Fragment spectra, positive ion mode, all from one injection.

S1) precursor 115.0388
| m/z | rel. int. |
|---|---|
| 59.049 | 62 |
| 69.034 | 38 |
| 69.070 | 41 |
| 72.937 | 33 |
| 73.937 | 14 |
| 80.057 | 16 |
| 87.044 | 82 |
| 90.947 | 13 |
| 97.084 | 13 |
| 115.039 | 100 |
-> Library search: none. No confident formula. Neutral losses: CO to 87.044, CH2O2 to 69.034. Fragments with one fitting formula: 87.044 C4H7O2+, 69.034 C4H5O+, 59.049 C3H7O+. Elutes at 412 s.

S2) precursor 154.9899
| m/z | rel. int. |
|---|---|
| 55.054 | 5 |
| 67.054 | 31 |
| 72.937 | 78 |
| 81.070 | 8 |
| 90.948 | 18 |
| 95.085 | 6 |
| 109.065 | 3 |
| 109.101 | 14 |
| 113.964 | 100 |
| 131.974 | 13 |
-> Reads as iron adduct ion (FeC4H7N2O+). Elutes at 412 s.

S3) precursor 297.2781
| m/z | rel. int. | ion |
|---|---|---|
| 55.054 | 52 | C4H7+ |
| 57.070 | 73 | C4H9+ |
| 67.054 | 54 | C5H7+ |
| 69.070 | 75 | C5H9+ |
| 81.070 | 100 | C6H9+ |
| 93.070 | 52 | C7H9+ |
| 95.085 | 76 | C7H11+ |
| 121.101 | 50 | C9H13+ |
| 135.117 | 43 | C10H15+ |
| 279.231 | 63 |  |
-> Tentatively the lipid FA 18:1 methyl ester (C19H36O2, [M+H]+). Elutes at 413 s.

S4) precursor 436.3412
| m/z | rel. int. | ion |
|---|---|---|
| 57.070 | 10 | C4H9+ |
| 71.085 | 14 | C5H11+ |
| 149.023 | 100 | C8H5O3+ |
| 167.034 | 13 | C8H7O4+ |
-> Ion C26H46NO4+, likely [M+NH4]+ of C26H42O4; structure open. Likely class: Benzene and substituted derivatives. Elutes at 412 s.
Ranked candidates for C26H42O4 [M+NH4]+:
  Dinonyl phthalate, CCCCCCCCCOC(=O)c1ccccc1C(=O)OCCCCCCCCC (0.11)
  Octyl decyl phthalate, CCCCCCCCCCOC(=O)c1ccccc1C(=O)OCCCCCCCC (0.05)
  1-O-heptyl 2-O-undecyl benzene-1,2-dicarboxylate, CCCCCCCCCCCOC(=O)c1ccccc1C(=O)OCCCCCCC (0.04)
  bis(2-ethylheptyl) benzene-1,2-dicarboxylate, CCCCCC(CC)COC(=O)c1ccccc1C(=O)OCC(CC)CCCCC (0.03)
  something else (0.77)

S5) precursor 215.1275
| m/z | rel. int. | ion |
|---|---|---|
| 57.034 | 11 | C3H5O+ |
| 67.054 | 27 | C5H7+ |
| 81.070 | 20 | C6H9+ |
| 95.085 | 100 | C7H11+ |
| 105.070 | 11 | C8H9+ |
| 109.101 | 11 | C8H13+ |
| 116.966 | 10 |  |
| 133.101 | 12 | C10H13+ (CH6O4 lost) |
| 142.982 | 11 |  |
| 215.126 | 30 | C11H19O4+ precursor |
-> Ion C11H19O4+, likely [M+H]+ of C11H18O4; structure open. Elutes at 410 s.

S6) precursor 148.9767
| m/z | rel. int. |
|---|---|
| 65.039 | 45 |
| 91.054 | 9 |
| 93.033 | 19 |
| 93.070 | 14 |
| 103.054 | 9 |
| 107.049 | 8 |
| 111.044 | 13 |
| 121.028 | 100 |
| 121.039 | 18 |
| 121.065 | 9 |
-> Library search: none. No confident formula. Elutes at 413 s.

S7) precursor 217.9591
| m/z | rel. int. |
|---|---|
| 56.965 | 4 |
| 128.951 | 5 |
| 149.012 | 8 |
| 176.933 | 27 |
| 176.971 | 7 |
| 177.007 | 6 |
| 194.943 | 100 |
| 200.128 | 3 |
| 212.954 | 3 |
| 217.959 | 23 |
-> Reads as salt cluster ion (C4H7NO3NaK2+). Elutes at 411 s.

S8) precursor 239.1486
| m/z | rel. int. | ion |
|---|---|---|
| 55.054 | 18 | C4H7+ |
| 57.070 | 31 | C4H9+ |
| 67.054 | 33 | C5H7+ |
| 69.070 | 19 | C5H9+ |
| 81.070 | 45 | C6H9+ |
| 89.059 | 100 | C4H9O2+ |
| 93.070 | 22 | C7H9+ |
| 95.085 | 46 | C7H11+ |
| 109.101 | 19 | C8H13+ |
| 133.086 | 34 | C6H13O3+ |
-> Best ion formula, uncertain: C10H23O6+. Elutes at 411 s.
Ranked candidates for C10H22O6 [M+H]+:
  decane-1,2,3,7,8,9-hexol, CC(O)C(O)C(O)CCCC(O)C(O)CO (0.04)
  5-(2-hydroxyethyl)octane-1,1,1,7,8-pentol, OCCC(CCCC(O)(O)O)CC(O)CO (0.04)
  pentaethylene glycol, OCCOCCOCCOCCOCCO (0.04)
  something else (0.88)

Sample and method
Sample origin: Mus musculus
MS platform: Q Exactive
Preparation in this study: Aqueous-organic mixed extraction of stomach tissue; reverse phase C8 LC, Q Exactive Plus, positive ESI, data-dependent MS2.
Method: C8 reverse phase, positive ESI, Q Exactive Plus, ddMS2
Material: stomach tissue
Dataset: Mice GIMap Stomach Positive
